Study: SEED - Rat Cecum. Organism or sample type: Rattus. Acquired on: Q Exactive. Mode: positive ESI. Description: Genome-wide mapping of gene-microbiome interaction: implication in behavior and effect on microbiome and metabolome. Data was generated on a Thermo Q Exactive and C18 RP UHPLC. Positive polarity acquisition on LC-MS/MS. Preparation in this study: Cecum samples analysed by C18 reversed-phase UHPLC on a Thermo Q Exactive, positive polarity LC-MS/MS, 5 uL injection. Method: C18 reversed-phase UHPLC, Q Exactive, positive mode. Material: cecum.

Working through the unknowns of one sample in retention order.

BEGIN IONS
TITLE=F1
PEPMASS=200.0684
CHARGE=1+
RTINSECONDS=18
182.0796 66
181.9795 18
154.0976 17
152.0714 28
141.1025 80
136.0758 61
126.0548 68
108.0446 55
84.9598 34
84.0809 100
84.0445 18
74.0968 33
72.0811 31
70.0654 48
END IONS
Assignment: Ion formula probably C7H15KNO3+. Another ion of the same compound would help confirm this.

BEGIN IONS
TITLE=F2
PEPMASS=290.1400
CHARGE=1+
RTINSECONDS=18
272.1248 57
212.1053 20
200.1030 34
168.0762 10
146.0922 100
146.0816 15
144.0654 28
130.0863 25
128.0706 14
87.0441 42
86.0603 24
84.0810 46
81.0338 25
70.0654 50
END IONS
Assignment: By mass alone: 146.0816 C6H12NO3+, 144.0654 C6H10NO3+, 130.0863 C6H12NO2+, 128.0706 C6H10NO2+, 87.0441 C4H7O2+, 86.0603 C4H8NO+, 84.0810 C5H10N+, 81.0338 C5H5O+, 70.0654 C4H8N+. Commonly read as 84.0810 (lysine or pipecolate immonium), 70.0654 (proline immonium), though other structures fit.

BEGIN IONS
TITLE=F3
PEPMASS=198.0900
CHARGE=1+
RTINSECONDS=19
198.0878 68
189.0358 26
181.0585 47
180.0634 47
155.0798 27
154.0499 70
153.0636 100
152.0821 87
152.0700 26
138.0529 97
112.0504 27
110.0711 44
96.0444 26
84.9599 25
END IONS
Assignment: Ion C8H12N3O3+, likely [M+H]+ of C8H11N3O3; structure open.

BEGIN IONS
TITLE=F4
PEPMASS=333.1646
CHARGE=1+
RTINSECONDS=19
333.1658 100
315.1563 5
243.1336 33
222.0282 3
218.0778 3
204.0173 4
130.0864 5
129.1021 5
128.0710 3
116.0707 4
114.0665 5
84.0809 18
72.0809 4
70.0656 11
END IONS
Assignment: Formula candidates: C14H25N2O7+, score 0.87. The first would be C14H24N2O7 as [M+H]+. If C14H25N2O7+: main product ions: 243.1336 C11H19N2O4+, 130.0864 C6H12NO2+, 129.1021 C6H13N2O+, 128.0710 C6H10NO2+, 116.0707 C5H10NO2+, 84.0809 C5H10N+, 72.0809 C4H10N+, 70.0656 C4H8N+. Losses from the precursor: C8H13NO5 to 130.0864.

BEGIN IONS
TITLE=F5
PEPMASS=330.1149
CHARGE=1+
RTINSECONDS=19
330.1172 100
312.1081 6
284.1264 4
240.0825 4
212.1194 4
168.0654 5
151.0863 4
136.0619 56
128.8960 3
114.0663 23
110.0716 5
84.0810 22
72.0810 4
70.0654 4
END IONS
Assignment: Ion formula probably C12H21NNaO8+. Another ion of the same compound would help confirm this.

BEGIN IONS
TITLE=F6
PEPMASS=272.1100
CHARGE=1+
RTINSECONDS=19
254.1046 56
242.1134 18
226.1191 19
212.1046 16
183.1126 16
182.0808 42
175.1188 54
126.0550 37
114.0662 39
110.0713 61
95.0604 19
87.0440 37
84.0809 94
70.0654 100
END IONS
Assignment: By mass alone: 114.0662 C4H8N3O+, 110.0713 C5H8N3+, 95.0604 C5H7N2+, 87.0440 C4H7O2+, 84.0809 C5H10N+, 70.0654 C4H8N+. Commonly read as 110.0713 (histidine immonium), 84.0809 (lysine or pipecolate immonium), 70.0654 (proline immonium), though other structures fit.

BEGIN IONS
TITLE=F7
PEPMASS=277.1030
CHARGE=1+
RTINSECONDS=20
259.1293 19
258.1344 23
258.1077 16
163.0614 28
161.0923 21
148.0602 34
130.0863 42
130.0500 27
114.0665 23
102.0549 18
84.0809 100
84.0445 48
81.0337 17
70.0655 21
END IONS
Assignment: Tentatively .gamma.-Glutamyl-L-glutamic Acid, NC(CCC(=O)NC(CCC(=O)O)C(=O)O)C(=O)O (C10H16N2O7, [M+H]+). Likely class: Carboxylic acids and derivatives.
Chance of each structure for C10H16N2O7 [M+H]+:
.gamma.-Glutamyl-L-glutamic Acid, NC(CCC(=O)NC(CCC(=O)O)C(=O)O)C(=O)O, p=53%
Glu-glu, NC(CCC(=O)O)C(=O)NC(CCC(=O)O)C(=O)O, p=9%
none of these, p=38%
Assigned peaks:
70.0655 = C4H8N+
81.0337 = C5H5O+
84.0445 = C4H6NO+
84.0809 = C5H10N+
102.0549 = C4H8NO2+
130.0500 = C5H8NO3+
130.0863 = C6H12NO2+
148.0602 = C5H10NO4+
161.0923 = C6H13N2O3+

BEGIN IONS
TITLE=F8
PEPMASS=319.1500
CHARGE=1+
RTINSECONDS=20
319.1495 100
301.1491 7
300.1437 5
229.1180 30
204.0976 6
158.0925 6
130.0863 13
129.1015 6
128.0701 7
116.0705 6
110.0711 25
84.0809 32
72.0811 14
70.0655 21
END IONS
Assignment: Ion formula probably C13H23N2O7+. This spectrum alone may not be enough to confirm it.
Assigned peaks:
70.0655 = C4H8N+
72.0811 = C4H10N+
84.0809 = C5H10N+
116.0705 = C5H10NO2+
128.0701 = C6H10NO2+
129.1015 = C6H13N2O+
130.0863 = C6H12NO2+
229.1180 = C10H17N2O4+ loss of C3H6O3
319.1495 = C13H23N2O7+ precursor
